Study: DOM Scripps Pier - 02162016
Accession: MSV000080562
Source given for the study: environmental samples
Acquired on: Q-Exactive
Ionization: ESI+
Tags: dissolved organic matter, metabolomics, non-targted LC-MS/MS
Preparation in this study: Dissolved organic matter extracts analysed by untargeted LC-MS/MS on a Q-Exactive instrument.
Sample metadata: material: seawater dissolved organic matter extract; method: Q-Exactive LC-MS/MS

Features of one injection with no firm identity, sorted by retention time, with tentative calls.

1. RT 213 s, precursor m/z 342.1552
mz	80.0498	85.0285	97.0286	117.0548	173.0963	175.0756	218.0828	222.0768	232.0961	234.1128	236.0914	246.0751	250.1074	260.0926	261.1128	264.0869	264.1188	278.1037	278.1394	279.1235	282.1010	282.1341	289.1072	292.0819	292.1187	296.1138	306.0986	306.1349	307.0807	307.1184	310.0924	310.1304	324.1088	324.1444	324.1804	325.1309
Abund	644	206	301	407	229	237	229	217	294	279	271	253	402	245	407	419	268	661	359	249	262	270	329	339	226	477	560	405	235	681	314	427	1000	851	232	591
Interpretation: Losses from the precursor: H2O to 324.1444, CH4O to 310.1304, H2O + NH3 to 307.1184, C2H6O to 296.1138. Low-mass fragments fit 117.0548 C5H9O3+, 97.0286 C5H5O2+, 85.0285 C4H5O2+, 80.0498 C5H6N+. No confident formula. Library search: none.

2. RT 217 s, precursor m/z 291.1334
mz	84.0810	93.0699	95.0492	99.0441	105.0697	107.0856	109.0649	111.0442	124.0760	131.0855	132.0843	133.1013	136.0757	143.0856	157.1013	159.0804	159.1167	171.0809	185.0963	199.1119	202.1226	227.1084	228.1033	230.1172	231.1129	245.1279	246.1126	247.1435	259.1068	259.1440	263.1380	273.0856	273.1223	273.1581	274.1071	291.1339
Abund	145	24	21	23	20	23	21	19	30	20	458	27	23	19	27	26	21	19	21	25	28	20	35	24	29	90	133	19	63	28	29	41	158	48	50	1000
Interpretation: Best ion formula, uncertain: C15H19N2O4+. A better scan would help confirm this.

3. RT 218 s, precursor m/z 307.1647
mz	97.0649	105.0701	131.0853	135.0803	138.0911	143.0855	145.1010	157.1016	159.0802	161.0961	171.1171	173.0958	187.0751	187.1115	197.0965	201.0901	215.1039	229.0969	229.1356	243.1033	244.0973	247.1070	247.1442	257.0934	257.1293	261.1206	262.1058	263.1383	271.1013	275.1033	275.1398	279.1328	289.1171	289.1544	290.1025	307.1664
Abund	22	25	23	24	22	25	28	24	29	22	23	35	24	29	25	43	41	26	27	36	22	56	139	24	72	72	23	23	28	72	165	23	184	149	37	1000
ann	C6H9O+	C8H9+	C10H11+	C9H11O+	C8H12NO+	C11H11+	C11H13+	C12H13+	C11H11O+	C11H13O+	C13H15+	C12H13O+	C12H11O2+	C13H15O+	C14H13O+	-	C9H15N2O4+ (loss of C7H8)	C13H13N2O2+ (loss of C3H10O2)	-	-	C14H14NO3+ (loss of C2H9NO)	-	C14H19N2O2+ (loss of C2H4O2)	-	C15H17N2O2+ (loss of CH6O2)	-	-	-	-	-	C15H19N2O3+ (loss of CH4O)	-	-	C16H21N2O3+ (loss of H2O)	-	precursor
Interpretation: Best ion formula, uncertain: C16H23N2O4+.

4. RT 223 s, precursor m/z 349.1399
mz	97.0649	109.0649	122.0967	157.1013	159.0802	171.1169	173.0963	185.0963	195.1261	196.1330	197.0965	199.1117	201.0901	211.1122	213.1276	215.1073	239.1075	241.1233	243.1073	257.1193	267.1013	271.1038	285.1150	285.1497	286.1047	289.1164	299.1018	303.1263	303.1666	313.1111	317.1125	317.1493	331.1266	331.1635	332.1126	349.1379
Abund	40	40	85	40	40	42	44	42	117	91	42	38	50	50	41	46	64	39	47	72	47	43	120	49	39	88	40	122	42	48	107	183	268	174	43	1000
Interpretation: Best ion formula, uncertain: C17H21N2O6+. The call may need more than this one scan.

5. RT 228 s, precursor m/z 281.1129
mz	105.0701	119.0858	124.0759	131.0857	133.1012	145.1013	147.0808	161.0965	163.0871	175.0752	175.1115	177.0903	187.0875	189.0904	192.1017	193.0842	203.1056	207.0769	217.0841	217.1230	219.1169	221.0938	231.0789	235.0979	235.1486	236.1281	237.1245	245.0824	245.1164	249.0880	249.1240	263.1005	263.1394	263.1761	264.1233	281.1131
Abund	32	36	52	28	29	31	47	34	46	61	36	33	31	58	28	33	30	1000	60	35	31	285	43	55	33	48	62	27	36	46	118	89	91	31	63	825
ann	-	-	C7H10NO+	-	-	-	C10H11O+	-	C9H11N2O+	C11H11O2+	-	-	-	C12H13O2+ (loss of CH4N2O3)	-	-	-	C10H11N2O3+ (loss of C3H6O2)	-	-	-	-	-	-	-	-	C12H17N2O3+ (loss of CO2)	-	-	C12H13N2O4+ (loss of CH4O)	-	-	-	-	-	precursor
Interpretation: Likely formula C13H16N2O5 ([M+H]+, ion C13H17N2O5+).

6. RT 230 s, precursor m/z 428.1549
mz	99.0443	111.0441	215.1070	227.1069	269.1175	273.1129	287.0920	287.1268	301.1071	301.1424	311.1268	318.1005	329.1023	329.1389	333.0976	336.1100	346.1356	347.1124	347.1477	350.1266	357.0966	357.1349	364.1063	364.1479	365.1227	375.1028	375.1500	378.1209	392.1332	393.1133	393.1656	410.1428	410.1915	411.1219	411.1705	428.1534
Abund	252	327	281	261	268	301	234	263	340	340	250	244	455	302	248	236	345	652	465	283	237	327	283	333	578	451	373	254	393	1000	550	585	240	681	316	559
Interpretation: Best ion formula, uncertain: C19H26NO10+.

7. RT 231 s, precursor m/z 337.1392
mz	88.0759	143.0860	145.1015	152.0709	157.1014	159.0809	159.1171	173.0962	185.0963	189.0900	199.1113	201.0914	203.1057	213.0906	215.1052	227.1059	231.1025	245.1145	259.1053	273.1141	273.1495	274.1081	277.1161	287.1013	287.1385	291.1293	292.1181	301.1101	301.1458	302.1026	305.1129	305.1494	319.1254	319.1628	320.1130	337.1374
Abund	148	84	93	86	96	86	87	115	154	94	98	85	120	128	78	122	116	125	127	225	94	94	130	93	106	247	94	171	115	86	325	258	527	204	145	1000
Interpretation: Losses from the precursor: NH3 to 320.1130, CH4O to 305.1129, H2O + NH3 to 302.1026, CH3NO to 292.1181. Low-mass fragments fit 152.0709 C8H10NO2+, 145.1015 C11H13+, 143.0860 C11H11+, 88.0759 C4H10NO+. No confident formula. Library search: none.

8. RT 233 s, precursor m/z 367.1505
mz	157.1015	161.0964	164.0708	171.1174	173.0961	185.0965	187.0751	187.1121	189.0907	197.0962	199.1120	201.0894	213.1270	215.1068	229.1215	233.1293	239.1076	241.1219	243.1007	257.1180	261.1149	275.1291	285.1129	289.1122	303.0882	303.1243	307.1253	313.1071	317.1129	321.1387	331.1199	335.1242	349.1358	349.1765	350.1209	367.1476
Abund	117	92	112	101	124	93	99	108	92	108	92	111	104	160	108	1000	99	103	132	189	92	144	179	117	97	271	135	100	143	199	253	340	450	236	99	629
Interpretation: Losses from the precursor: CH4O to 335.1242, C8H13NO5 to 164.0708. Low-mass fragments fit 171.1174 C13H15+, 157.1015 C12H13+. No confident formula. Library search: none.

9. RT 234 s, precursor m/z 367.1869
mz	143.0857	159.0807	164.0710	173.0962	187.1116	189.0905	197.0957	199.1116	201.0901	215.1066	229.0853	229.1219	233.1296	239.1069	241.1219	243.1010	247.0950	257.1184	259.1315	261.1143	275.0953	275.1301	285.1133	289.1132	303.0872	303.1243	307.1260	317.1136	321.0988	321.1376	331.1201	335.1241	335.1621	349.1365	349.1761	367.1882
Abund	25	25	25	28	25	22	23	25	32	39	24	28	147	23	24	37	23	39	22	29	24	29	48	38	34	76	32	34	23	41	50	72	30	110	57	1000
ann	C11H11+	C11H11O+	C9H10NO2+	C12H13O+	C13H15O+	C12H13O2+	C14H13O+	C14H15O+	-	C14H15O2+	-	C15H17O2+	C13H17N2O2+	C16H15O2+	C16H17O2+	C15H15O3+	-	C16H17O3+	-	-	-	-	C17H17O4+ (loss of CH10N2O2)	-	-	C17H19O5+ (loss of CH8N2O)	-	-	-	-	-	-	-	-	C18H25N2O5+ (loss of H2O)	precursor
Interpretation: Best ion formula, uncertain: C18H27N2O6+. The call may need more than this one scan.

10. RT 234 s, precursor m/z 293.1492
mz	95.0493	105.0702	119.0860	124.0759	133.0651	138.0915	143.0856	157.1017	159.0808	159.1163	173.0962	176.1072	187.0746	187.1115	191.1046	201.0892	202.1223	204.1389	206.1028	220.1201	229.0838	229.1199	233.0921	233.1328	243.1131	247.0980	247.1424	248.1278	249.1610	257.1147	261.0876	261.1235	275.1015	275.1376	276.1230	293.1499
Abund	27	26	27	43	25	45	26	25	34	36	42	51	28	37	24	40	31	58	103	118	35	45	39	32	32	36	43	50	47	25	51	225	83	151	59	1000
ann	C6H7O+	C8H9+	C9H11+	C7H10NO+	C9H9O+	C8H12NO+	C11H11+	C12H13+	C11H11O+	C12H15+	C12H13O+	C11H14NO+	-	C13H15O+	-	-	C13H16NO+ (loss of C2H5NO3)	C13H18NO+ (loss of C2H3NO3)	-	C12H16N2O2+•	-	-	C12H13N2O3+ (loss of C3H8O)	-	C14H15N2O2+ (loss of CH6O2)	-	-	C14H18NO3+ (loss of CH3NO)	C14H21N2O2+ (loss of CO2)	-	-	C14H17N2O3+ (loss of CH4O)	-	-	C15H18NO4+ (loss of NH3)	precursor
Interpretation: Likely formula C15H20N2O4 ([M+H]+, ion C15H21N2O4+).

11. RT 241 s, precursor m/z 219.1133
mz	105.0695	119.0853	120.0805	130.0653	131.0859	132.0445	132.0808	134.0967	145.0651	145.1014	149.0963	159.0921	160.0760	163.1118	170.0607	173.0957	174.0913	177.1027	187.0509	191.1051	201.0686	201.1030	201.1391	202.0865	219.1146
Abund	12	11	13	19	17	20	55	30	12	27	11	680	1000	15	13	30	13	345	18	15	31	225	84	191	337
ann	-	-	-	-	-	-	C9H10N+ (loss of C3H5NO2)	-	-	-	-	C10H11N2+ (loss of C2H4O2)	C10H10NO+ (loss of C2H5NO)	-	-	-	-	C10H13N2O+ (loss of C2H2O)	-	-	-	C12H13N2O+ (loss of H2O)	-	C12H12NO2+ (loss of NH3)	precursor
Interpretation: Tentatively N-Acetylserotonin, CC(=O)NCCc1c[nH]c2ccc(O)cc12 or a related isomer (C12H14N2O2, [M+H]+). Likely class: Indoles and derivatives.
Chance of each structure for C12H14N2O2 [M+H]+: N-Acetylserotonin, CC(=O)NCCc1c[nH]c2ccc(O)cc12 10%; N-[2-(2-oxo-1,3-dihydroindol-3-yl)ethyl]acetamide, CC(=O)NCCC1C(=O)Nc2ccccc21 9%; 1-acetyl-1,2,3,3a,8,8ahexahydropyrrolo[2,3-b]indol-3a-ol, CC(=O)N1CCC2(O)c3ccccc3NC12 4%; none of these 77%

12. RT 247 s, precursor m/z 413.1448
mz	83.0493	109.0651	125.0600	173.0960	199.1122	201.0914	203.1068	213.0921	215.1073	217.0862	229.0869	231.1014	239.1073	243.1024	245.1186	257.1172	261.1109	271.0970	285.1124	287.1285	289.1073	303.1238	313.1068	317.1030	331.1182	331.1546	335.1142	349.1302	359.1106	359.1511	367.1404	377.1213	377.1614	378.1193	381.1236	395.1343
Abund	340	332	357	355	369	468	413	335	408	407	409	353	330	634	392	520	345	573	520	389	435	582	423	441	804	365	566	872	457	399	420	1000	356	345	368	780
ann	C5H7O+	C7H9O+	C7H9O2+	C12H13O+	C14H15O+	C13H13O2+	C13H15O2+	C14H13O2+	C14H15O2+	C13H13O3+	C14H13O3+	C14H15O3+	C16H15O2+	C15H15O3+	-	C16H17O3+	-	C16H15O4+	C17H17O4+	C17H19O4+	C16H17O5+	C17H19O5+	C18H17O5+	C17H17O6+ (loss of C2H8O4)	C18H19O6+ (loss of CH6O4)	-	C17H19O7+ (loss of C2H6O3)	-	-	-	C18H23O8+ (loss of CH2O2)	-	-	-	-	C19H23O9+ (loss of H2O)
Interpretation: Likely formula C19H24O10 ([M+H]+, ion C19H25O10+).

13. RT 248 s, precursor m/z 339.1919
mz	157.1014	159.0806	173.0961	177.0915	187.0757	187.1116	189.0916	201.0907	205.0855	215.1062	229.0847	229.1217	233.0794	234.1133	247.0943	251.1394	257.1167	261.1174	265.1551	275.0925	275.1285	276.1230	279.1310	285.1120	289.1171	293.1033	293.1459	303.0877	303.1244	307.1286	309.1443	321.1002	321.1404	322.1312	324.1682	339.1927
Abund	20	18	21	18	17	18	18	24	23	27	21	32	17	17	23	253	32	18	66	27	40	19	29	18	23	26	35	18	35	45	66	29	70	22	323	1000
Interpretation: Low-mass fragments fit 157.1014 C12H13+. Candidate ion formulas, none certain: C17H27N2O5+ (55% of fragment height). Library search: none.

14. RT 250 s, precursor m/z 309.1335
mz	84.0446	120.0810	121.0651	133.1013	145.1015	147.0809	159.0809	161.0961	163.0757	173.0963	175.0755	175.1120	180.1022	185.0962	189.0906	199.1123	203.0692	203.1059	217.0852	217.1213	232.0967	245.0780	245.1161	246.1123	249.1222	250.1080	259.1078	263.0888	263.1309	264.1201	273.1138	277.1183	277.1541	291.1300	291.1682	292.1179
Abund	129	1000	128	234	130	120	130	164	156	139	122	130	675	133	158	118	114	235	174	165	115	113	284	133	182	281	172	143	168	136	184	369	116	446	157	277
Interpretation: Losses from the precursor: C6H10O4 to 163.0757, C6H10O5 to 147.0809, C6H8O6 to 133.1013. Low-mass fragments fit 145.1015 C11H13+, 133.1013 C10H13+, 121.0651 C8H9O+, 120.0810 C8H10N+, 84.0446 C4H6NO+. Possible markers: 120.0810 (phenylalanine immonium). No confident formula. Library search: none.

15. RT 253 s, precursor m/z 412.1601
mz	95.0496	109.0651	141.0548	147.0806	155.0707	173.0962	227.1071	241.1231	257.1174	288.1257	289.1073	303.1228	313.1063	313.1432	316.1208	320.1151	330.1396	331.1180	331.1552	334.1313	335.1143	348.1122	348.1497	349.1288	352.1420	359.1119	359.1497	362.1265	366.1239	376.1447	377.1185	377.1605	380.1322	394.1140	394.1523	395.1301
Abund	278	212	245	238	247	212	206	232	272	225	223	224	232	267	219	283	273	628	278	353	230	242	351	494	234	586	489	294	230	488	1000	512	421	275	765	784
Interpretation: Low-mass fragments fit 155.0707 C8H11O3+, 141.0548 C7H9O3+, 109.0651 C7H9O+, 95.0496 C6H7O+. No confident formula. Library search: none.

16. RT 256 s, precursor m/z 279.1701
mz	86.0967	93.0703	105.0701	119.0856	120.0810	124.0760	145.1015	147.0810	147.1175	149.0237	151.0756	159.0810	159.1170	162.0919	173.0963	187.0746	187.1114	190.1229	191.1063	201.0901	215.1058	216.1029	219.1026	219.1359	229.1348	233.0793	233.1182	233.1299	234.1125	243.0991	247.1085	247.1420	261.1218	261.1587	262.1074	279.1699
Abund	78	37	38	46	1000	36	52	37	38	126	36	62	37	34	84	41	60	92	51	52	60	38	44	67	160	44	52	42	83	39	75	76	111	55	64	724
ann	C5H12N+	-	-	C9H11+	C8H10N+	-	C11H13+	-	-	C8H5O3+	-	C11H11O+	-	-	C12H13O+	C12H11O2+ (loss of C3H12N2O)	C13H15O+ (loss of C2H8N2O2)	C12H16NO+ (loss of C3H7NO2)	C12H15O2+ (loss of C3H8N2O)	-	-	-	C13H15O3+ (loss of C2H8N2)	-	C14H17N2O+ (loss of CH6O2)	-	C14H17O3+ (loss of CH6N2)	-	C13H16NO3+ (loss of C2H7N)	-	-	-	-	-	-	precursor
Interpretation: Tentatively H-Phe-Leu-OH, CC(C)CC(NC(=O)C(N)Cc1ccccc1)C(=O)O or a related isomer (C15H22N2O3, [M+H]+). Likely class: Carboxylic acids and derivatives.
